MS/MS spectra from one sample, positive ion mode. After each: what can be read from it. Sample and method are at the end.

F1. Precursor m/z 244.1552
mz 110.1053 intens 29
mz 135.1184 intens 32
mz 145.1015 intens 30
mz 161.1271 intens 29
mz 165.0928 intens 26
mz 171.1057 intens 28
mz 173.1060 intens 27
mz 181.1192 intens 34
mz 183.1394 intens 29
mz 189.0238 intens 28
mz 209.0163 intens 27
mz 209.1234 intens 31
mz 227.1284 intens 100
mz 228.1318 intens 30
Ion formula probably C12H22NO4+. Much of the strong signal is not assigned to this ion. tR 3.8 min.

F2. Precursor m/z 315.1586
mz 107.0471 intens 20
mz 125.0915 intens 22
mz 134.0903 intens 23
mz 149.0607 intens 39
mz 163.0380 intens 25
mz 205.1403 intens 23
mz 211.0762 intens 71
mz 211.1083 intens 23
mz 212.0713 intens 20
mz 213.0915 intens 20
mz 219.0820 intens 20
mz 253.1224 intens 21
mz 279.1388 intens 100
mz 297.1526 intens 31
Ion formula probably C19H23O4+. tR 3.5 min.

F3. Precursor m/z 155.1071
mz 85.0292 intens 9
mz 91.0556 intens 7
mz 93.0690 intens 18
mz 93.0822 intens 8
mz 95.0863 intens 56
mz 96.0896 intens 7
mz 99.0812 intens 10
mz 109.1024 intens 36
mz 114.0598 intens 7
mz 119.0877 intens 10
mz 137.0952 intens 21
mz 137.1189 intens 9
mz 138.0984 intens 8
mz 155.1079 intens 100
Likely formula C9H14O2 ([M+H]+, ion C9H15O2+). Likely class: Lactones. A better scan would help confirm this. tR 3.7 min.
Annotated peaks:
- 85.0292 C4H5O2+ loss of C5H10
- 93.0690 C7H9+ loss of C2H6O2
- 95.0863 C7H11+ loss of C2H4O2
- 99.0812 C6H11O+ loss of C3H4O
- 137.0952 C9H13O+ loss of H2O
- 155.1079 precursor
Possible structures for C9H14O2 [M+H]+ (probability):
- Octahydrocoumarin, trans-(-)-, O=C1CCC2CCCCC2O1 30%
- 5-pent-1-enyloxolan-2-one, CCCC=CC1CCC(=O)O1 16%
- 5-(3-methylbut-1-enyl)oxolan-2-one, CC(C)C=CC1CCC(=O)O1 4%
- 5-(2,2-dimethylcyclopropyl)oxolan-2-one, CC1(C)CC1C1CCC(=O)O1 3%
- something else 47%

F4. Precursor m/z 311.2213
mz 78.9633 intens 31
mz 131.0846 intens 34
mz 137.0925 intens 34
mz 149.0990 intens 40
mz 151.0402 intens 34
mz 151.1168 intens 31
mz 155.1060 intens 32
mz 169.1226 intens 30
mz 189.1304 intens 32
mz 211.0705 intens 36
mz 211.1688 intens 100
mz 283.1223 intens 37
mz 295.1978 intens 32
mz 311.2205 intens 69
The ion is C18H31O4+. A better scan would help confirm this. Much of the strong signal is not assigned to this ion. tR 3.9 min.

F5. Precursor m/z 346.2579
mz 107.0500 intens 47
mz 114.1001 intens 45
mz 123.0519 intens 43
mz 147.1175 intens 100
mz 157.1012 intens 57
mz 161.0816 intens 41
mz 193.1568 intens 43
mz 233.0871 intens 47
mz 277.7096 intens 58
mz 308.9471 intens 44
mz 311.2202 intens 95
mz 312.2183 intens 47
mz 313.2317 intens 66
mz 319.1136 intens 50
Ion formula probably C18H36NO5+. A better scan would help confirm this. Much of the strong signal is not assigned to this ion. tR 3.9 min.

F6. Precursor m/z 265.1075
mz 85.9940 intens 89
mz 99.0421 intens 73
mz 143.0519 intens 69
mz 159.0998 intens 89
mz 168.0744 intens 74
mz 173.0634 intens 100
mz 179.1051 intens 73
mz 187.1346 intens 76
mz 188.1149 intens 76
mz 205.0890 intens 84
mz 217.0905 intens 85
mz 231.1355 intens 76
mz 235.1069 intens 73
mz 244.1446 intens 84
Ion formula probably C14H17O5+. A better scan would help confirm this. Much of the strong signal is not assigned to this ion. tR 3.8 min.

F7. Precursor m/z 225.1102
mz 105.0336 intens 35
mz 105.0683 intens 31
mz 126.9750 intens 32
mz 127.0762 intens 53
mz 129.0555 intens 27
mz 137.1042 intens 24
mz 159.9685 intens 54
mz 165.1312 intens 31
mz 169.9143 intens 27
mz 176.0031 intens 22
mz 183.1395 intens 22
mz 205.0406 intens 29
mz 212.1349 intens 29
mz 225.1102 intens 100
Ion formula probably C10H18NaO4+. A better scan would help confirm this. Much of the strong signal is not assigned to this ion. tR 3.6 min.

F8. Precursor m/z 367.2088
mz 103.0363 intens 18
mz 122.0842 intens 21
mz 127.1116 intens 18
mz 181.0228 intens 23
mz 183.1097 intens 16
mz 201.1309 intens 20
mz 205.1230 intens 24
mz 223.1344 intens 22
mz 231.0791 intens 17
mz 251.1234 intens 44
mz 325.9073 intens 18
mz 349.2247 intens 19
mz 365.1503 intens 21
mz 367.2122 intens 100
By mass alone: 127.1116 C8H15O+. No formula scored well. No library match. tR 3.4 min.

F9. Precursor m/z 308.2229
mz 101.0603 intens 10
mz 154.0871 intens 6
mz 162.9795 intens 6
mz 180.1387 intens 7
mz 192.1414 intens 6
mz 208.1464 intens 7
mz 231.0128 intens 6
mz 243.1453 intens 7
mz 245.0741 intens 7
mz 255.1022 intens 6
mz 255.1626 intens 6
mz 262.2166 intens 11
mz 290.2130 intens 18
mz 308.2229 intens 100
Likely formula C18H29NO3 ([M+H]+, ion C18H30NO3+). tR 3.8 min.

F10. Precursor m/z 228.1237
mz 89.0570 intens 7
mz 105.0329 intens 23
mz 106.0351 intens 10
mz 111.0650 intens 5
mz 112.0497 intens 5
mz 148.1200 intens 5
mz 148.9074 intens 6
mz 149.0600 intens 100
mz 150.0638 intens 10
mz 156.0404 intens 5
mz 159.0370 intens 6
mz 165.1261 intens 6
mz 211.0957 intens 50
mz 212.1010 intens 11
[M+NH4]+ of C11H14O4, probably 2-(2-Hydroxyethoxy)ethyl benzoate, O=C(OCCOCCO)c1ccccc1. Likely class: Benzene and substituted derivatives. A better scan would help confirm this. tR 3.4 min.
Annotated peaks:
- 105.0329 C7H5O+ benzoyl
- 149.0600 C9H9O2+ (*CCOC(=O)c1ccccc1)
- 211.0957 C11H15O4+ loss of NH3
Possible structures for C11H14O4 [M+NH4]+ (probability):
- 2-(2-Hydroxyethoxy)ethyl benzoate, O=C(OCCOCCO)c1ccccc1 78%
- something else 22%

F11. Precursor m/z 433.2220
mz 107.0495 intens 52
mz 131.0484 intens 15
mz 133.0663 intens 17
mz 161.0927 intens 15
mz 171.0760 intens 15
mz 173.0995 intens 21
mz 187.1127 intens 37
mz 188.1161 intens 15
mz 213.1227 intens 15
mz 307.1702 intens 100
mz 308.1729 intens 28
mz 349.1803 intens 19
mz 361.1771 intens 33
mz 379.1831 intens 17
Ion formula probably C24H33O7+. A better scan would help confirm this. tR 3.7 min.

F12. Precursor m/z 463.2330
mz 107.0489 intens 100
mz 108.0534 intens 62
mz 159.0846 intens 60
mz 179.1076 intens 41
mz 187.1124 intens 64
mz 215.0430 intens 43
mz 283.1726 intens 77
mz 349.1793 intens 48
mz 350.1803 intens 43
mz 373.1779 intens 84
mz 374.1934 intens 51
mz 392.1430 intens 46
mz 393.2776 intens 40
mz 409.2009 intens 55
The ion is C25H35O8+. A better scan would help confirm this. tR 3.7 min.

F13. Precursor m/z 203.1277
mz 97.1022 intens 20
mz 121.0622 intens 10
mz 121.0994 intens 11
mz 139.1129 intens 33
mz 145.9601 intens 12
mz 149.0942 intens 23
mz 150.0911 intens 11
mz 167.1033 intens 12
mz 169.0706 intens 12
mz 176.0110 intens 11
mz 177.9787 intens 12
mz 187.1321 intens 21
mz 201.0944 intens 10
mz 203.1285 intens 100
Ion formula probably C10H19O4+. tR 3.6 min.

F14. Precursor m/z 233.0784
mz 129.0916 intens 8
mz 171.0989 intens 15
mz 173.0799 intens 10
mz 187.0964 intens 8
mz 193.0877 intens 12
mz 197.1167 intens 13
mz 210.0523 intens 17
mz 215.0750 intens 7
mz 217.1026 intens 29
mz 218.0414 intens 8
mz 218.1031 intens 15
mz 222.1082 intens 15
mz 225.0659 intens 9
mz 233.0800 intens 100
By mass alone: 129.0916 C7H13O2+. No formula scored well. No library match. tR 3.6 min.

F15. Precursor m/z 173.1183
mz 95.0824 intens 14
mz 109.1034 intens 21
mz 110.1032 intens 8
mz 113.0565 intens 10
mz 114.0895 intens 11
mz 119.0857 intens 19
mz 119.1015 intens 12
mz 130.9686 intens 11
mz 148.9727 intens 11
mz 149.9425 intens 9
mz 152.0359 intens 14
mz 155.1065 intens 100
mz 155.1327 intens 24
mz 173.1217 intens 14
Ion formula probably C9H17O3+. A better scan would help confirm this. tR 3.9 min.

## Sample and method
Source: Homo sapiens
MS platform: maXis
Sample: extract: ethanol-water (1:1); material: skin swab; clinical group: healthy; method: C18 reverse phase, ESI positive, maXis
Data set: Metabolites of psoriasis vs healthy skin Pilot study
